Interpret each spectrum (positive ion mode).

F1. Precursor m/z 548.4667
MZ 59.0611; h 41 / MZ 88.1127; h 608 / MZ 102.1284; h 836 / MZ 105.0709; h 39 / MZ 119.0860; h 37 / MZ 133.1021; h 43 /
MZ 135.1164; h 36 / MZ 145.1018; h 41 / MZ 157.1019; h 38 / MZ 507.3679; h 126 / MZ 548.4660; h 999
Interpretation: Best ion formula, uncertain: C32H63NNaO4+. Another ion of the same compound would help confirm this. Observed at 309 s.
Peaks: 88.1127 C5H14N+; 102.1284 C6H16N+; 105.0709 C8H9+; 119.0860 C9H11+; 133.1021 C10H13+; 145.1018 C11H13+; 157.1019 C12H13+; 548.4660 C32H63NNaO4+ precursor

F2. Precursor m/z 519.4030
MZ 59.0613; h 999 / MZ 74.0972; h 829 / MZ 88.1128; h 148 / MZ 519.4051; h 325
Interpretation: Low-mass fragments fit 88.1128 C5H14N+, 74.0972 C4H12N+, 59.0613 C2H7N2+. Observed at 310 s.

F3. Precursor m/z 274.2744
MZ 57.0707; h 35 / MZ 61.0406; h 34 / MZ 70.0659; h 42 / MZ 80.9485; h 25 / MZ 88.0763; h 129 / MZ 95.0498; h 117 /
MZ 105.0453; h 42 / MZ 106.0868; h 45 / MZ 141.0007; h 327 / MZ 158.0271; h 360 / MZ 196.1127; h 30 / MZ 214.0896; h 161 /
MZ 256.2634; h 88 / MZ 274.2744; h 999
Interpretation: Composition C16H36NO2+; not identified further. Observed at 308 s.

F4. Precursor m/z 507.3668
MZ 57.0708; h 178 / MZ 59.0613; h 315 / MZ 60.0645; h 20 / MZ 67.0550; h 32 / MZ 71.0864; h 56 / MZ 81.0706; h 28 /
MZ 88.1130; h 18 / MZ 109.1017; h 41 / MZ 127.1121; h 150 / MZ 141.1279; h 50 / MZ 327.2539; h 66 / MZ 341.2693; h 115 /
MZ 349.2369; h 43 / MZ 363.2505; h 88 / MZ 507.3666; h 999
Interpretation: Composition C28H52NaO6+; not identified further. Likely class: Glycerolipids. Observed at 311 s.
Peaks: 57.0708 C4H9+; 67.0550 C5H7+; 71.0864 C5H11+; 81.0706 C6H9+; 109.1017 C8H13+; 127.1121 C8H15O+; 141.1279 C9H17O+; 349.2369 C19H34NaO4+; 363.2505 C20H36NaO4+; 507.3666 C28H52NaO6+ precursor

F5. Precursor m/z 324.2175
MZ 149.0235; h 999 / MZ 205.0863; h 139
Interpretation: [M+NH4]+ of C18H26O4; a weak lead is 2-O-(3-methylbutyl) 1-O-pentyl benzene-1,2-dicarboxylate, CCCCCOC(=O)c1ccccc1C(=O)OCCC(C)C or something close to it. Likely class: Benzene and substituted derivatives. Observed at 312 s.
Peaks: 149.0235 C8H5O3+

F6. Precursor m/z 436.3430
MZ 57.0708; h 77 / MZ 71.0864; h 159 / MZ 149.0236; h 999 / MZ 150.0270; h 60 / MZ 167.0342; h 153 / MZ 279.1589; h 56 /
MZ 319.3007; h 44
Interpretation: Likely formula C26H42O4 ([M+NH4]+, ion C26H46NO4+). Likely class: Benzene and substituted derivatives. Observed at 323 s.
Possible structures for C26H42O4 [M+NH4]+ (probability): Dinonyl phthalate, CCCCCCCCCOC(=O)c1ccccc1C(=O)OCCCCCCCCC: 0.11; Octyl decyl phthalate, CCCCCCCCCCOC(=O)c1ccccc1C(=O)OCCCCCCCC: 0.05; 1-O-heptyl 2-O-undecyl benzene-1,2-dicarboxylate, CCCCCCCCCCCOC(=O)c1ccccc1C(=O)OCCCCCCC: 0.04; bis(2-ethylheptyl) benzene-1,2-dicarboxylate, CCCCCC(CC)COC(=O)c1ccccc1C(=O)OCC(CC)CCCCC: 0.03; none of these: 0.77
Peaks: 57.0708 C4H9+; 71.0864 C5H11+; 149.0236 C8H5O3+; 167.0342 C8H7O4+; 279.1589 C16H23O4+; 319.3007 C22H39O+

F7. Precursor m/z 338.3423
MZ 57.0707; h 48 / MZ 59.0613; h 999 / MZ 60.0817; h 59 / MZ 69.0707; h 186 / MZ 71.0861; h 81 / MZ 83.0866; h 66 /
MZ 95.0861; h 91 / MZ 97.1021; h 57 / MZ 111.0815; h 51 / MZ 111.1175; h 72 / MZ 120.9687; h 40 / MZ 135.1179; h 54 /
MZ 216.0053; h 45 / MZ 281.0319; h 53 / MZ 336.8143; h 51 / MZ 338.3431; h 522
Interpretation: Composition C22H44NO+; not identified further. This scan alone may not settle the call. Some main peaks are unassigned, so the spectrum may be mixed. Observed at 292 s.

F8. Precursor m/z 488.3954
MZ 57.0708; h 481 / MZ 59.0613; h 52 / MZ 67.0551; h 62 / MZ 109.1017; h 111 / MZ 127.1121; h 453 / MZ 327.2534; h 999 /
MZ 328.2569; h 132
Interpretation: Best ion formula, uncertain: C27H54NO6+. Observed at 323 s.
Peaks: 57.0708 C4H9+; 67.0551 C5H7+; 109.1017 C8H13+; 127.1121 C8H15O+; 327.2534 C19H35O4+

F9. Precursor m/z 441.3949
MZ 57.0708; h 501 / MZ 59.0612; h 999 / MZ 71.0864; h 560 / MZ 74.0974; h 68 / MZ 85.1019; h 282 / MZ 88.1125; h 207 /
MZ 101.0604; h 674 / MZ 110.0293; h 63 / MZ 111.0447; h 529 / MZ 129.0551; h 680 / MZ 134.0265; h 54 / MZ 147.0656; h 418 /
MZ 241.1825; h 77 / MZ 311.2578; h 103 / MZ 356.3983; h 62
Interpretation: Likely formula C27H52O4 ([M+H]+, ion C27H53O4+). Likely class: Fatty Acyls. Observed at 304 s.
Possible structures for C27H52O4 [M+H]+ (probability): CCCCCCCCCCCCCOC(=O)CCCCC(=O)OCCCCCCCC (in silico): 0.14; none of these: 0.86
Peaks: 57.0708 C4H9+; 71.0864 C5H11+; 85.1019 C6H13+; 101.0604 C5H9O2+; 111.0447 C6H7O2+; 129.0551 C6H9O3+; 147.0656 C6H11O4+

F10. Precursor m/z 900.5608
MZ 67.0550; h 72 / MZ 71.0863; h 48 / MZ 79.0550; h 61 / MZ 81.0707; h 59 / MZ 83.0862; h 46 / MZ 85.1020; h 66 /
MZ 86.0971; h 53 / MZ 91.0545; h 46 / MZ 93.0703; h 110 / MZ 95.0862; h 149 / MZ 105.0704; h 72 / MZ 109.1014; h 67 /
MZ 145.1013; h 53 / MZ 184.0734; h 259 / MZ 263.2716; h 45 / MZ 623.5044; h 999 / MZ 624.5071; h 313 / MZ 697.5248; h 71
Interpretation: Best ion formula, uncertain: C47H83NO13P+. Likely class: Glycerophospholipids. Observed at 331 s.
Peaks: 67.0550 C5H7+; 71.0863 C5H11+; 79.0550 C6H7+; 81.0707 C6H9+; 83.0862 C6H11+; 85.1020 C6H13+; 91.0545 C7H7+; 93.0703 C7H9+; 95.0862 C7H11+; 105.0704 C8H9+; 109.1014 C8H13+; 145.1013 C11H13+; 184.0734 C5H15NO4P+; 697.5248 C40H73O9+

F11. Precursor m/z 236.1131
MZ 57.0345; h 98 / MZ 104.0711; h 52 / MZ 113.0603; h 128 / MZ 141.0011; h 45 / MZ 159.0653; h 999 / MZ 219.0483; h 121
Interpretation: [M+NH4]+ of C9H14O6; probably triacetin, CC(=O)OCC(COC(C)=O)OC(C)=O or a near isomer. Observed at 313 s.
Possible structures for C9H14O6 [M+NH4]+ (probability): triacetin, CC(=O)OCC(COC(C)=O)OC(C)=O: 0.42; 1,1-diacetyloxypropan-2-yl acetate, CC(=O)OC(C)C(OC(C)=O)OC(C)=O: 0.04; none of these: 0.54
Peaks: 57.0345 C3H5O+; 113.0603 C6H9O2+; 159.0653 C7H11O4+ (C2H7NO2 lost)

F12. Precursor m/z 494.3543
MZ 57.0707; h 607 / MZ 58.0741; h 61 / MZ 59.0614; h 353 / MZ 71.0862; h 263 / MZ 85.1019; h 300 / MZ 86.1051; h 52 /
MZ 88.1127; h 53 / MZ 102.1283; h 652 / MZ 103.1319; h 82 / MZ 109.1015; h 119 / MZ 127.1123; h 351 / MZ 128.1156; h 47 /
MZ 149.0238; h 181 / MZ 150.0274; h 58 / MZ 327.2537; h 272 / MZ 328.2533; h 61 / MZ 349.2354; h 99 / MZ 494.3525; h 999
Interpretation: Composition C27H50NaO6+; not identified further. Likely class: Glycerolipids. The selected precursor is its M+1 isotope peak. Observed at 319 s.

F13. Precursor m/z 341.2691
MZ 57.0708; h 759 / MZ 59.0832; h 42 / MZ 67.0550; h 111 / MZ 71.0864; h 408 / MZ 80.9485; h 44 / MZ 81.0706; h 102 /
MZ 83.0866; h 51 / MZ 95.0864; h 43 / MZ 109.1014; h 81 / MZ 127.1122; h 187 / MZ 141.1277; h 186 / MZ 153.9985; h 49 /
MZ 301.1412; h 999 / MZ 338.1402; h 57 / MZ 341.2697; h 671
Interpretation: Composition C20H37O4+; not identified further. May be an in-source fragment. Observed at 313 s.
Peaks: 57.0708 C4H9+; 67.0550 C5H7+; 71.0864 C5H11+; 81.0706 C6H9+; 83.0866 C6H11+; 95.0864 C7H11+; 109.1014 C8H13+; 127.1122 C8H15O+; 141.1277 C9H17O+; 341.2697 C20H37O4+ precursor

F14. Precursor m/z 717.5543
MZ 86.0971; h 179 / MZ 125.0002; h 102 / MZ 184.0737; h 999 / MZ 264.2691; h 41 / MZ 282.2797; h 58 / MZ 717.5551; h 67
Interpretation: Best ion formula, uncertain: C39H78N2O7P+. Observed at 315 s.
Peaks: 86.0971 C5H12N+; 125.0002 C2H6O4P+; 184.0737 C5H15NO4P+; 264.2691 C18H34N+; 282.2797 C18H36NO+; 717.5551 C39H78N2O7P+ precursor

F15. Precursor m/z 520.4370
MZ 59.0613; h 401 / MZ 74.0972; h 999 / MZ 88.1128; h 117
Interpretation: Low-mass fragments fit 88.1128 C5H14N+, 74.0972 C4H12N+, 59.0613 C2H7N2+. Observed at 322 s.

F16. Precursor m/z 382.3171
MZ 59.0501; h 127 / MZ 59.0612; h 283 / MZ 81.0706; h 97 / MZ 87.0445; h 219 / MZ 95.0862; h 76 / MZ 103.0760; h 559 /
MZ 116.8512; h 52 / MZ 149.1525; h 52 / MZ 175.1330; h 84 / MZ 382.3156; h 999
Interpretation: Low-mass fragments fit 103.0760 C5H11O2+, 95.0862 C7H11+, 87.0445 C4H7O2+, 81.0706 C6H9+, 59.0612 C2H7N2+, 59.0501 C3H7O+. Candidate ion formulas, none certain: C20H40N5O2+ 0.24. Observed at 293 s.

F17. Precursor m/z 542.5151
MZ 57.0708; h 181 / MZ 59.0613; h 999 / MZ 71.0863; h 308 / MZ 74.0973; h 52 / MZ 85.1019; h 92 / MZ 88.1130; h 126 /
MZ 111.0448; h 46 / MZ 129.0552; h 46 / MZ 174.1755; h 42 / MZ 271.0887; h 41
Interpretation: Low-mass fragments fit 88.1130 C5H14N+, 85.1019 C6H13+, 74.0973 C4H12N+, 71.0863 C5H11+, 59.0613 C2H7N2+, 57.0708 C4H9+. Observed at 323 s.

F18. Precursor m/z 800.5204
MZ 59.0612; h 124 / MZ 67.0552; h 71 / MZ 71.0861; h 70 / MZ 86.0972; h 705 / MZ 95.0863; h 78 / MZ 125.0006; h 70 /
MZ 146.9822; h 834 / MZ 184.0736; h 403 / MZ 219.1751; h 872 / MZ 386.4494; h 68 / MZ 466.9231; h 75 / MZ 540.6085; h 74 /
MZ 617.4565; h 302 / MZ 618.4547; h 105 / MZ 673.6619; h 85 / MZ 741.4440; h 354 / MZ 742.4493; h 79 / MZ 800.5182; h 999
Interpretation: Low-mass fragments fit 95.0863 C7H11+, 86.0972 C5H12N+, 71.0861 C5H11+, 67.0552 C5H7+, 59.0612 C2H7N2+. Observed at 328 s.

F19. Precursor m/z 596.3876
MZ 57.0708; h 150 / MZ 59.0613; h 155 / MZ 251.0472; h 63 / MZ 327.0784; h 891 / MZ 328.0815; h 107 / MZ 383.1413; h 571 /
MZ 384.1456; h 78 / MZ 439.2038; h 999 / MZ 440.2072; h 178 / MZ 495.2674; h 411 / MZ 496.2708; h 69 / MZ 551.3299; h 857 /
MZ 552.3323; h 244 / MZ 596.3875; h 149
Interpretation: Mass differences fit C2H7N to 551.3299. Low-mass fragments fit 59.0613 C2H7N2+, 57.0708 C4H9+. Observed at 300 s.

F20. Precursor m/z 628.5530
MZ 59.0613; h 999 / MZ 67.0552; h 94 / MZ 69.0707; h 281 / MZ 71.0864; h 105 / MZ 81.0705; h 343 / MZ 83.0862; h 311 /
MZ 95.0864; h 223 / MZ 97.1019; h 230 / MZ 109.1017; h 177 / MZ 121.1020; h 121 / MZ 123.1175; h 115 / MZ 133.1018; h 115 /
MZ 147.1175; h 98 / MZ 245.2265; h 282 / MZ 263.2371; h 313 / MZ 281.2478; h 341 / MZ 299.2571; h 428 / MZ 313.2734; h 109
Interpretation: Likely formula C37H70O6 ([M+NH4]+, ion C37H74NO6+). Observed at 330 s.
Peaks: 67.0552 C5H7+; 69.0707 C5H9+; 71.0864 C5H11+; 81.0705 C6H9+; 83.0862 C6H11+; 95.0864 C7H11+; 97.1019 C7H13+; 109.1017 C8H13+; 121.1020 C9H13+; 123.1175 C9H15+; 133.1018 C10H13+; 147.1175 C11H15+; 245.2265 C18H29+; 263.2371 C18H31O+; 281.2478 C18H33O2+

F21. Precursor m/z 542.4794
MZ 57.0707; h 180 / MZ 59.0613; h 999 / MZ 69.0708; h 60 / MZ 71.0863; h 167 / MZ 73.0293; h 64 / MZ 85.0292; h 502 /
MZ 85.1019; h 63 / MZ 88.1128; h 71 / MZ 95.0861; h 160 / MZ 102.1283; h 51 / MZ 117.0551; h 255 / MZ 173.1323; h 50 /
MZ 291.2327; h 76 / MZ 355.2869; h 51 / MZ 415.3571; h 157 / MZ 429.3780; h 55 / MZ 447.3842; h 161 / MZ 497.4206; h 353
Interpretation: Low-mass fragments fit 117.0551 C5H9O3+, 102.1283 C6H16N+, 95.0861 C7H11+, 88.1128 C5H14N+, 85.1019 C6H13+, 85.0292 C4H5O2+, 73.0293 C3H5O2+, 71.0863 C5H11+, 69.0708 C5H9+, 59.0613 C2H7N2+, 57.0707 C4H9+. Observed at 307 s.

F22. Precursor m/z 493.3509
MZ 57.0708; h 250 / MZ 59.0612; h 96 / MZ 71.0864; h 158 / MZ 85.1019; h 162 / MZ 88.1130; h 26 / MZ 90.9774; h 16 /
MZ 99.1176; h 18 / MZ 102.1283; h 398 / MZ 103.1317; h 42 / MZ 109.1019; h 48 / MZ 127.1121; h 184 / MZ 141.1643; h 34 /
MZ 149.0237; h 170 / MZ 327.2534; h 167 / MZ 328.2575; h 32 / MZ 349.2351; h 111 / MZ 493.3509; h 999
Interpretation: Composition C27H50NaO6+; not identified further. Likely class: Glycerolipids. Observed at 303 s.
Peaks: 57.0708 C4H9+; 71.0864 C5H11+; 85.1019 C6H13+; 99.1176 C7H15+; 109.1019 C8H13+; 127.1121 C8H15O+; 141.1643 C10H21+; 149.0237 C8H5O3+; 349.2351 C19H34NaO4+; 493.3509 C27H50NaO6+ precursor

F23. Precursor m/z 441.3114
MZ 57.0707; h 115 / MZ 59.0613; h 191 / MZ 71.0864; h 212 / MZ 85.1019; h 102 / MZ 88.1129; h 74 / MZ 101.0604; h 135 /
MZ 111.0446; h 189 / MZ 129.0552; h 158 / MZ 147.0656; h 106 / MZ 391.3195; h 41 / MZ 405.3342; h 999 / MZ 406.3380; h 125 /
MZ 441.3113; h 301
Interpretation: Low-mass fragments fit 101.0604 C5H9O2+, 88.1129 C5H14N+, 85.1019 C6H13+, 71.0864 C5H11+, 59.0613 C2H7N2+, 57.0707 C4H9+. Observed at 320 s.

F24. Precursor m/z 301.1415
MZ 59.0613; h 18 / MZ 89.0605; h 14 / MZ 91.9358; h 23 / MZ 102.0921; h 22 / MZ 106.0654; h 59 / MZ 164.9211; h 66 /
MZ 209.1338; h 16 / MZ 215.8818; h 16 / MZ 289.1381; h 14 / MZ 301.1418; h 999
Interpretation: Best ion formula, uncertain: C16H22NaO4+. May be an in-source fragment. Observed at 325 s.

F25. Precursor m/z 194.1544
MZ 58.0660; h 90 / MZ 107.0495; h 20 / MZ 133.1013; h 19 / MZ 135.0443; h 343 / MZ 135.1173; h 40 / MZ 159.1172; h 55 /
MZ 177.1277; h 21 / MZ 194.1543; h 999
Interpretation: Likely formula C12H19NO ([M+H]+, ion C12H20NO+). Observed at 294 s.

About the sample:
Species: Homo sapiens
Material: plasma
Extract: chloroform/methanol (2:1)
Data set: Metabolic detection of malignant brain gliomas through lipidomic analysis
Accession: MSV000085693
